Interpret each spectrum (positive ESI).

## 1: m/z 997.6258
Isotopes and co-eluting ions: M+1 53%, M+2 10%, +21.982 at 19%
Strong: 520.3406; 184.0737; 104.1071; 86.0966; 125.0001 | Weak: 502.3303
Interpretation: Unassigned. RT = 562 s Collision energy 40.

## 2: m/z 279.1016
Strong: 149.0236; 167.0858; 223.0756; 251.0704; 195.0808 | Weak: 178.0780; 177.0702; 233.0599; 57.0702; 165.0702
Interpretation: Ion formula probably C18H15O3+. Estimated probability 0.73. The spectrum may be mixed. RT = 550 s Collision energy 40.
Peak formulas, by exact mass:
- 251.0704 = C16H11O3+ (loss of C2H4)
- 233.0599 = C16H9O2+ (loss of C2H6O)
- 223.0756 = C15H11O2+ (loss of C3H4O)
- 195.0808 = C14H11O+ (loss of C4H4O2)
- 178.0780 = C14H10+•
- 177.0702 = C14H9+ (loss of C4H6O3)
- 167.0858 = C13H11+ (loss of C5H4O3)
- 165.0702 = C13H9+ (loss of C5H6O3)
- 149.0236 = C8H5O3+ (loss of C10H10)

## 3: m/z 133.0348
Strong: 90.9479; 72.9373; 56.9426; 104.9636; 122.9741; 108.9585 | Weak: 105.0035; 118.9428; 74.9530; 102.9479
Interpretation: Likely inorganic or metal-containing ion. Estimated probability 0.80. The spectrum may be mixed. RT = 567 s Collision energy 40.

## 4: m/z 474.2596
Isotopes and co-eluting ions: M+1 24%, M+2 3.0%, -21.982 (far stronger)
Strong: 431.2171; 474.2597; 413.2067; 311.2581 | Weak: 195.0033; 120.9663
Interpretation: A weak lead: LPE 16:1, C21H42NO7P, [M+Na]+. Estimated probability 0.52. RT = 553 s Collision energy 40.
Peak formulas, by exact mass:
- 474.2597 = precursor
- 431.2171 = C19H37NaO7P+ (loss of C2H5N)
- 413.2067 = C19H35NaO6P+ (loss of C2H7NO)
- 311.2581 = C19H35O3+ (loss of C2H7NNaO4P)
- 195.0033 = C3H9NaO6P+

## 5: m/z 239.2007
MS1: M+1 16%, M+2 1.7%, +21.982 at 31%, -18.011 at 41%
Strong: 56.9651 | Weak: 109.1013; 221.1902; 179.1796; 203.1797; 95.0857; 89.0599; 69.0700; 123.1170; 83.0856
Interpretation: Ion formula C15H27O2+; adduct and structure open. Some main peaks are unassigned, so the spectrum may be mixed. RT = 551 s Collision energy 40.

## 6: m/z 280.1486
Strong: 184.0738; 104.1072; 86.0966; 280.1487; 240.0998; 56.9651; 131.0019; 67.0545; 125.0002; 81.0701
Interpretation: No annotation. The spectrum may be mixed. RT = 563 s Collision energy 40.

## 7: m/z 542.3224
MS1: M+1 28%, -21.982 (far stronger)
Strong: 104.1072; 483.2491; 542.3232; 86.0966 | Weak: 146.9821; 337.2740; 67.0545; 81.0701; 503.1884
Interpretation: Ion C26H50NNaO7P+, likely [M+Na]+ of C26H50NO7P; structure open. Likely class: Glycerophospholipids. Estimated probability 0.96. RT = 560 s Collision energy 40.
Peak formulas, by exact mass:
- 542.3232 = precursor
- 483.2491 = C23H41NaO7P+ (loss of C3H9N)
- 146.9821 = C2H5NaO4P+
- 104.1072 = C5H14NO+
- 86.0966 = C5H12N+

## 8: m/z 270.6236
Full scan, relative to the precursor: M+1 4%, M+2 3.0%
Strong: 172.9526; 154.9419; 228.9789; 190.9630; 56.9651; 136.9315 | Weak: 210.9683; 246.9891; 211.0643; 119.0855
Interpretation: Likely inorganic or metal-containing ion. Estimated probability 0.80. RT = 556 s Collision energy 40.

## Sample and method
Source: Mus musculus
MS platform: Thermo Q Exactive HF hybrid Orbitrap
Study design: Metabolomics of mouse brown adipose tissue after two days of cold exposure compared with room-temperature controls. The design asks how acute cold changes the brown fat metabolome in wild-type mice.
This injection: method: positive mode, BEH C18; time: 2 days; treatment: room temperature control 23 C; genotype: wild type; material: brown adipose tissue
Study: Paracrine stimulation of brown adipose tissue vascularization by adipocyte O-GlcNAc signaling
